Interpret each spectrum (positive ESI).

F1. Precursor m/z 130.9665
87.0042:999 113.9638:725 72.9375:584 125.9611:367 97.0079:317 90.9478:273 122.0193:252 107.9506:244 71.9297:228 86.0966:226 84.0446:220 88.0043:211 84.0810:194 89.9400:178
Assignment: Likely iron adduct ion: FeC2H5NO2+. (p = 0.97). Elutes at 18 s.

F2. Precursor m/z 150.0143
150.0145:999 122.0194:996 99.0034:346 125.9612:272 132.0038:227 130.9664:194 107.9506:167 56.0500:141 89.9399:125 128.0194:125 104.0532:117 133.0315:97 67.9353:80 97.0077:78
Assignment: Precursor loses H2O to 132.0038, CO to 122.0194. Elutes at 18 s.

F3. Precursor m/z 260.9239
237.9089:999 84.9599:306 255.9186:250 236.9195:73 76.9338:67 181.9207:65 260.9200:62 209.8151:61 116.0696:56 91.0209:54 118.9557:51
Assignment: Reads as inorganic or metal-containing ion. (p = 0.80). Elutes at 23 s.

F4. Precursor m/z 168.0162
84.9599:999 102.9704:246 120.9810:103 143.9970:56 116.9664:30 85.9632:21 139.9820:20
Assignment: Reads as inorganic or metal-containing ion. (p = 0.80). Elutes at 26 s.

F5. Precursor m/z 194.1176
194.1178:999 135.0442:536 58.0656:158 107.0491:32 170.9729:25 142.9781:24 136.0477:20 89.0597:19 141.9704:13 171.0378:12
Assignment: Tentatively (4-carboxyphenyl)methyl-trimethylazanium, C[N+](C)(C)Cc1ccc(C(=O)O)cc1 (C11H16NO2, [M]+). (p = 0.57). Elutes at 26 s.
Candidates for C11H16NO2 [M]+, with the chance of each: (4-carboxyphenyl)methyl-trimethylazanium, C[N+](C)(C)Cc1ccc(C(=O)O)cc1 0.57; (3-carboxyphenyl)methyl-trimethylazanium, C[N+](C)(C)Cc1cccc(C(=O)O)c1 0.06; none of these 0.37
Fragment ions: 58.0656 C3H8N+; 107.0491 C7H7O+ (loss of C4H9NO); 135.0442 C8H7O2+ (loss of C3H9N); 194.1178 C11H16NO2+ precursor

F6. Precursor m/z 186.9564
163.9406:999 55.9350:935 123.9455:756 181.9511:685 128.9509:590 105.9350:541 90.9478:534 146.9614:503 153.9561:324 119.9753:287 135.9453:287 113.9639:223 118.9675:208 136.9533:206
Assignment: Reads as inorganic or metal-containing ion. (p = 0.80). Elutes at 28 s.

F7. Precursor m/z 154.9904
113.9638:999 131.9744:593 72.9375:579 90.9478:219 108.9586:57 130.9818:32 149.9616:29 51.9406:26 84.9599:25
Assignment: Reads as inorganic or metal-containing ion. (p = 0.80). Elutes at 28 s.

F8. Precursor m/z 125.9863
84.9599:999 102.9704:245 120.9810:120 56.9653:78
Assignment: Likely calcium adduct ion: CaC3H4NO2+. (p = 0.65). Elutes at 31 s.

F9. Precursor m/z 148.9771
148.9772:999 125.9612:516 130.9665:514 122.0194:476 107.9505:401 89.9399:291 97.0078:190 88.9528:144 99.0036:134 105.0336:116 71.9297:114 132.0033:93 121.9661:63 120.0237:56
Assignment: Likely iron adduct ion: FeC2H7NO3+. (p = 0.97). Elutes at 32 s.

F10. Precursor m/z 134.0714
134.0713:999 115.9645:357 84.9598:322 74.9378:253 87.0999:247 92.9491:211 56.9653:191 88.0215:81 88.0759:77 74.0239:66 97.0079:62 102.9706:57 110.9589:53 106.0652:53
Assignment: Unknown. Elutes at 33 s.

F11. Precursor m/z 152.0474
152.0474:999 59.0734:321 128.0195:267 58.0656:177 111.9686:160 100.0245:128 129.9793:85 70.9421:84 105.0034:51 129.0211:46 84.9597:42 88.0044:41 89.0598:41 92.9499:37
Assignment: No confident match or formula. Elutes at 33 s.

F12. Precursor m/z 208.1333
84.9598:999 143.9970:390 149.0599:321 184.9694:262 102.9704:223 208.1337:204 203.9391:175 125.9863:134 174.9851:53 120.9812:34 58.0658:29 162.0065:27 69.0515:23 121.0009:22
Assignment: Best ion formula, uncertain: C12H18NO2+. Some main peaks are unassigned, so the spectrum may be mixed. Elutes at 34 s.

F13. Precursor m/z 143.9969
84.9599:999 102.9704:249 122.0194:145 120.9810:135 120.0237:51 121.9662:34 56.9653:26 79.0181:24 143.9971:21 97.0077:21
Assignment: Reads as inorganic or metal-containing ion. (p = 0.80). Elutes at 34 s.

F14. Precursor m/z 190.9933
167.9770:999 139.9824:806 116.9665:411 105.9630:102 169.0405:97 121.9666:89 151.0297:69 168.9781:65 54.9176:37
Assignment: Reads as inorganic or metal-containing ion. (p = 0.80). Elutes at 37 s.

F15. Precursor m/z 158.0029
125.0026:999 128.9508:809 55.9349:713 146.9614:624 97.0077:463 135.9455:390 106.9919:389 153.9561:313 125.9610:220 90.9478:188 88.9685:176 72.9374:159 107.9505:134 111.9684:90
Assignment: Reads as inorganic or metal-containing ion. (p = 0.80). Elutes at 38 s.
